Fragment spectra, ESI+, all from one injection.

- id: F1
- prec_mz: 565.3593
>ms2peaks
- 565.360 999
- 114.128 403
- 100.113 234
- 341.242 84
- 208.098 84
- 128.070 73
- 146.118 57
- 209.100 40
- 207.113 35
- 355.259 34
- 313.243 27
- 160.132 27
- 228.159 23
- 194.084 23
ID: Low-mass fragments fit 114.128 C7H16N+, 100.113 C6H14N+. It comes off at 174 s.

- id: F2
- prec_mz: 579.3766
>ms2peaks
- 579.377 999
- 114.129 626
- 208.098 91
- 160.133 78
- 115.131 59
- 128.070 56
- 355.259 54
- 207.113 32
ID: Likely formula C30H50N4O7 ([M+H]+, ion C30H51N4O7+). It comes off at 177 s.

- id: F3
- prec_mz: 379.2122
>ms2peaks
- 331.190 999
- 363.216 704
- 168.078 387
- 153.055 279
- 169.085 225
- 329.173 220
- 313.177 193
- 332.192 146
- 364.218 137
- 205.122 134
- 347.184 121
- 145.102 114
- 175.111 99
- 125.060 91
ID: Likely formula C21H30O6 ([M+H]+, ion C21H31O6+). Confidence 0.73. It comes off at 177 s.
Peaks:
  347.184 C20H27O5+
  331.190 C20H27O4+
  329.173 C20H25O4+
  205.122 C13H17O2+
  175.111 C12H15O+
  169.085 C9H13O3+
  168.078 C9H12O3+•
  153.055 C8H9O3+
  145.102 C11H13+
  125.060 C7H9O2+

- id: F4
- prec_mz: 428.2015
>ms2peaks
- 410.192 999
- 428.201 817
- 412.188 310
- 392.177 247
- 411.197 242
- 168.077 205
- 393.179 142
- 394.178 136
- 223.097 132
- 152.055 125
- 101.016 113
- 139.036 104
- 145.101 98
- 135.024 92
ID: Precursor loses H2O to 410.192. Low-mass fragments fit 145.101 C11H13+. It comes off at 178 s.

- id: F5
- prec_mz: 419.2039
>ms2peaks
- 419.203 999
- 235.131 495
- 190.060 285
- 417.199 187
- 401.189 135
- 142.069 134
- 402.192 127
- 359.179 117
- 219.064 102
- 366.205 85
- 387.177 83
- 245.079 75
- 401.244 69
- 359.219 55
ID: Best ion formula, uncertain: C21H32NaO7+. Confidence 0.61. It comes off at 179 s.
Peaks:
  387.177 C20H28NaO6+
  366.205 C20H30O6+•
  245.079 C12H14NaO4+
  235.131 C12H20NaO3+
  190.060 C9H11NaO3+•

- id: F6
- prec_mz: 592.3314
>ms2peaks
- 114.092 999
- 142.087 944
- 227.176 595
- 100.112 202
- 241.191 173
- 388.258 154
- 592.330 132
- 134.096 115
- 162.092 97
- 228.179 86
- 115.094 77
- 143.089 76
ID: Low-mass fragments fit 142.087 C7H12NO2+, 134.096 C9H12N+, 114.092 C6H12NO+, 100.112 C6H14N+. It comes off at 180 s.

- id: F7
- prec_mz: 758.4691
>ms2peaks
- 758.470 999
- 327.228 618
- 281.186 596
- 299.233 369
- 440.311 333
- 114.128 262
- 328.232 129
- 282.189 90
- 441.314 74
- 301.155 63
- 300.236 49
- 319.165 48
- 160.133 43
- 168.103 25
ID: Best ion formula, uncertain: C40H64N5O9+. Confidence 0.51. It comes off at 186 s.
Peaks:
  758.470 C40H64N5O9+ (precursor)
  440.311 C23H42N3O5+
  327.228 C17H31N2O4+
  319.165 C17H23N2O4+
  301.155 C17H21N2O3+
  299.233 C16H31N2O3+
  281.186 C15H25N2O3+
  168.103 C9H14NO2+
  160.133 C8H18NO2+
  114.128 C7H16N+

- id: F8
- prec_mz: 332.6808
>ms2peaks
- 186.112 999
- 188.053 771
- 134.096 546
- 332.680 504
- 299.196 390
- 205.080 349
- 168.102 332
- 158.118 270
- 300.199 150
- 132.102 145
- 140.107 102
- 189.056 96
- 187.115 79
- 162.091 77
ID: Low-mass fragments fit 132.102 C6H14NO2+. It comes off at 189 s.

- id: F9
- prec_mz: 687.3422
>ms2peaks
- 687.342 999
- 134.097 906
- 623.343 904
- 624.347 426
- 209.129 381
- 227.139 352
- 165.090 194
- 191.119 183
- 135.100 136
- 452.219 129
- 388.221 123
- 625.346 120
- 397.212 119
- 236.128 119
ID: Best ion formula, uncertain: C35H51N4O8S+. Confidence 0.79. It comes off at 189 s.
Peaks:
  687.342 C35H51N4O8S+ (precursor)
  388.221 C21H30N3O4+
  236.128 C13H18NO3+
  227.139 C11H19N2O3+
  209.129 C11H17N2O2+
  165.090 C8H11N3O+•
  134.097 C9H12N+

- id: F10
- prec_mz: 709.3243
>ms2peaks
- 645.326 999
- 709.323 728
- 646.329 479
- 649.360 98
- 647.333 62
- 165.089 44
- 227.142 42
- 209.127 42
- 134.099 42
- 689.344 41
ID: Best ion formula, uncertain: C35H50N4NaO8S+. Another ion of the same compound would help confirm this. Confidence 0.77. It comes off at 189 s.
Peaks:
  709.323 C35H50N4NaO8S+ (precursor)
  649.360 C34H50N4NaO7+
  165.089 C8H14NaO2+

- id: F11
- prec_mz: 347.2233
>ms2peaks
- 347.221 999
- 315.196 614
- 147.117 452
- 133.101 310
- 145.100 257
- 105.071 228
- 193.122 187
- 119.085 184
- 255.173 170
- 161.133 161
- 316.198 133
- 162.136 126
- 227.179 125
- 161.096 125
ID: Best ion formula, uncertain: C21H31O4+. Confidence 0.79. It comes off at 194 s.
Peaks:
  347.221 C21H31O4+ (precursor)
  315.196 C20H27O3+
  255.173 C18H23O+
  227.179 C17H23+
  193.122 C12H17O2+
  161.133 C12H17+
  161.096 C11H13O+
  147.117 C11H15+
  145.100 C11H13+
  133.101 C10H13+
  119.085 C9H11+
  105.071 C8H9+

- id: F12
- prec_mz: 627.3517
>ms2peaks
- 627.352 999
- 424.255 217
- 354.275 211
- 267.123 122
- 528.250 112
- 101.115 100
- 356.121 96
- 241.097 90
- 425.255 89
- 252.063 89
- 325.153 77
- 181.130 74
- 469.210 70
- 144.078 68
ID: Tentatively Belamide A, COC1=CC(=O)N(C(=O)C(Cc2ccccc2)N(C)C(=O)C(C(C)C)N(C)C(=O)C(C(C)C)N(C)C)C1Cc1ccccc1 or a related isomer (C35H48N4O5, [M+Na]+). Another ion of the same compound would help confirm this. Confidence 0.60. It comes off at 195 s.
Peaks:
  627.352 C35H48N4NaO5+ (precursor)
  469.210 C27H30N2NaO4+
  424.255 C23H35N3NaO3+
  356.121 C16H19N3NaO5+
  252.063 C13H11NNaO3+
  181.130 C5H17N4O3+
  144.078 C8H11NNa+

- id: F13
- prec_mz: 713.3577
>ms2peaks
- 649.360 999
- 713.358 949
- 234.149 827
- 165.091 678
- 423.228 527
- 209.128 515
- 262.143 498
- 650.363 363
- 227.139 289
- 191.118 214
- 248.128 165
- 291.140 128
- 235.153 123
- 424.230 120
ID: Best ion formula, uncertain: C37H53N4O8S+. Confidence 0.59. It comes off at 196 s.
Peaks:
  713.358 C37H53N4O8S+ (precursor)
  291.140 C17H23O2S+
  262.143 C15H20NO3+
  248.128 C14H18NO3+
  234.149 C14H20NO2+
  227.139 C11H19N2O3+
  209.128 C11H17N2O2+
  191.118 C11H15N2O+
  165.091 C10H13O2+

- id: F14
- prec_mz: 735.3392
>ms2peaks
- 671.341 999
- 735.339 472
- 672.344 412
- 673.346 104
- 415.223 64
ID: Likely formula C37H52N4O8S ([M+Na]+, ion C37H52N4NaO8S+). Another ion of the same compound would help confirm this. Confidence 0.74. It comes off at 199 s.

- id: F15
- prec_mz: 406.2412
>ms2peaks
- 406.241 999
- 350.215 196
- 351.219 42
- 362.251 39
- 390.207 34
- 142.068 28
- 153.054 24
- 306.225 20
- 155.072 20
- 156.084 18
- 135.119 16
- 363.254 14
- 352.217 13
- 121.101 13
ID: Precursor loses CO2 to 362.251. Low-mass fragments fit 121.101 C9H13+. It comes off at 202 s.

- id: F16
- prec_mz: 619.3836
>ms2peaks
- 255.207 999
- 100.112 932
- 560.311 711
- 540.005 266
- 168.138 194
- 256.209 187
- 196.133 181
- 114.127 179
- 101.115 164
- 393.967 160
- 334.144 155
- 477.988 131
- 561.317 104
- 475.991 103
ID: Precursor loses C3H9N to 560.311. Low-mass fragments fit 114.127 C7H16N+, 100.112 C6H14N+. It comes off at 205 s.

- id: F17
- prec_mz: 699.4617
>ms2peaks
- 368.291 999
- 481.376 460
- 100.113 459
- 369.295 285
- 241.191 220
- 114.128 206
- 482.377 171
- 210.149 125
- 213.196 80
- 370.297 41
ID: Low-mass fragments fit 114.128 C7H16N+, 100.113 C6H14N+. It comes off at 205 s.

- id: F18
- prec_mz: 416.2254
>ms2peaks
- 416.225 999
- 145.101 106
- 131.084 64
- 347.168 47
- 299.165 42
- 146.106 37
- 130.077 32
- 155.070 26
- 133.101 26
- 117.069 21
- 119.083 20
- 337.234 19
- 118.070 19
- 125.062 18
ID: Low-mass fragments fit 145.101 C11H13+, 133.101 C10H13+. It comes off at 217 s.

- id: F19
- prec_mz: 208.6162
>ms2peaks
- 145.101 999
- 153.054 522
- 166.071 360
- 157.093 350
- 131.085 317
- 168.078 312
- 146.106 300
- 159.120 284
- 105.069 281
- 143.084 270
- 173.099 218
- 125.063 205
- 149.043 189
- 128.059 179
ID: Unassigned. It comes off at 217 s.

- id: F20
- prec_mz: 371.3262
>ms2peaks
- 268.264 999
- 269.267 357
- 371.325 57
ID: Best ion formula, uncertain: C21H43N2O3+. Confidence 0.77. It comes off at 226 s.
Peaks:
  371.325 C21H43N2O3+ (precursor)
  268.264 C17H34NO+

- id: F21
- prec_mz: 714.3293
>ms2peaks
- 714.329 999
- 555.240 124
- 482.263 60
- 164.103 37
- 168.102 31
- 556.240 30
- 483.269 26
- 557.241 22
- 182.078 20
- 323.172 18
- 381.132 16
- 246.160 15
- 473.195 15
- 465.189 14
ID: Likely formula C37H49N5O6S ([M+Na]+, ion C37H49N5NaO6S+). Confidence 0.74. It comes off at 244 s.
Peaks:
  714.329 C37H49N5NaO6S+ (precursor)
  246.160 C14H20N3O+
  168.102 C9H14NO2+
  164.103 C5H14N3O3+

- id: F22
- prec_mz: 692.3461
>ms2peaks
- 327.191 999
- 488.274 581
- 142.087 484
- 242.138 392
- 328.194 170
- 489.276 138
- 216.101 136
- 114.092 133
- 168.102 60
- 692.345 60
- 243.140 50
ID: Likely formula C37H49N5O6S ([M+H]+, ion C37H50N5O6S+). Another ion of the same compound would help confirm this. Confidence 0.72. It comes off at 244 s.
Peaks:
  692.345 C37H50N5O6S+ (precursor)
  327.191 C16H27N2O5+
  242.138 C12H20NO4+
  216.101 C13H14NO2+
  168.102 C9H14NO2+
  142.087 C7H12NO2+
  114.092 C6H12NO+

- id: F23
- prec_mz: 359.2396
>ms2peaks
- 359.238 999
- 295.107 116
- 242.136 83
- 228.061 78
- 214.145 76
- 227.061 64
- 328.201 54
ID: Best ion formula, uncertain: C17H36NaO6+. Another ion of the same compound would help confirm this. It comes off at 244 s.

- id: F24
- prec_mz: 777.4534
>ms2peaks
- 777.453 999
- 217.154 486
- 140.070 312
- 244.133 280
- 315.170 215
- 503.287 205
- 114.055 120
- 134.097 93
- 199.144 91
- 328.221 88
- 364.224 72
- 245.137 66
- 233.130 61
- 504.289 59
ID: Low-mass fragments fit 134.097 C9H12N+, 114.055 C5H8NO2+. It comes off at 249 s.

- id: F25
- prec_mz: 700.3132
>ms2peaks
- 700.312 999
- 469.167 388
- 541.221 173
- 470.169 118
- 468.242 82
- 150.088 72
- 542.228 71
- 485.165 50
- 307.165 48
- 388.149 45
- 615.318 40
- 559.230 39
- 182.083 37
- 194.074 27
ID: Likely formula C36H47N5O6S ([M+Na]+, ion C36H47N5NaO6S+). Confidence 0.74. It comes off at 268 s.
Peaks:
  700.312 C36H47N5NaO6S+ (precursor)
  194.074 C9H12N3S+

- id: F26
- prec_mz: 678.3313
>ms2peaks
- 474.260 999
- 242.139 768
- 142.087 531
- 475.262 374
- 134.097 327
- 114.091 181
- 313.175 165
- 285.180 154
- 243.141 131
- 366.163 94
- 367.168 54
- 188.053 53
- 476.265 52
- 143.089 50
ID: Likely formula C36H47N5O6S ([M+H]+, ion C36H48N5O6S+). Confidence 0.85. It comes off at 270 s.
Peaks:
  366.163 C21H24N3OS+
  285.180 C14H25N2O4+
  188.053 C11H10NS+
  142.087 C7H12NO2+
  134.097 C9H12N+
  114.091 C6H12NO+

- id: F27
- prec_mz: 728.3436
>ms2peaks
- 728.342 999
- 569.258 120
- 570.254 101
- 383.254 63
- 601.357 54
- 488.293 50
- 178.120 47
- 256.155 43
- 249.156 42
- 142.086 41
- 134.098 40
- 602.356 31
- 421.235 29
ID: Best ion formula, uncertain: C41H47N5NaO6+. This scan alone may not settle the call. Confidence 0.69. It comes off at 271 s.
Peaks:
  728.342 C41H47N5NaO6+ (precursor)
  601.357 C39H45N4O2+
  178.120 C9H17NNaO+
  142.086 C7H12NO2+

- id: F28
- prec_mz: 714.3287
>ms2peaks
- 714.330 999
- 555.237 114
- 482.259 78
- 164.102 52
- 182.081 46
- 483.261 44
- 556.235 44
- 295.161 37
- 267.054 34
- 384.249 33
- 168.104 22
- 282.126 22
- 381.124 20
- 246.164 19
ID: Likely formula C37H49N5O6S ([M+Na]+, ion C37H49N5NaO6S+). This scan alone may not settle the call. Confidence 0.72. It comes off at 285 s.
Peaks:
  714.330 C37H49N5NaO6S+ (precursor)
  246.164 C11H24N3OS+
  182.081 C9H12NO3+
  164.102 C5H14N3O3+

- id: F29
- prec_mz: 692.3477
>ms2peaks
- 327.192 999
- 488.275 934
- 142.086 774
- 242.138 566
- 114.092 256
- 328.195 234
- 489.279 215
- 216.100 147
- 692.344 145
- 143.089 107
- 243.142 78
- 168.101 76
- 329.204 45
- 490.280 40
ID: Best ion formula, uncertain: C37H50N5O6S+. Another ion of the same compound would help confirm this. Confidence 0.72. It comes off at 285 s.
Peaks:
  692.344 C37H50N5O6S+ (precursor)
  329.204 C20H29N2S+
  327.192 C16H27N2O5+
  142.086 C7H12NO2+
  114.092 C6H12NO+

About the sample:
Species: Cyanobacteria
Mass spectrometer: maXis
Study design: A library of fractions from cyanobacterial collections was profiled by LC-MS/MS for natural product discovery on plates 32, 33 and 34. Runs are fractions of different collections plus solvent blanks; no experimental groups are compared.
Study: Cyanobacteria Plate 32 33 34
Repository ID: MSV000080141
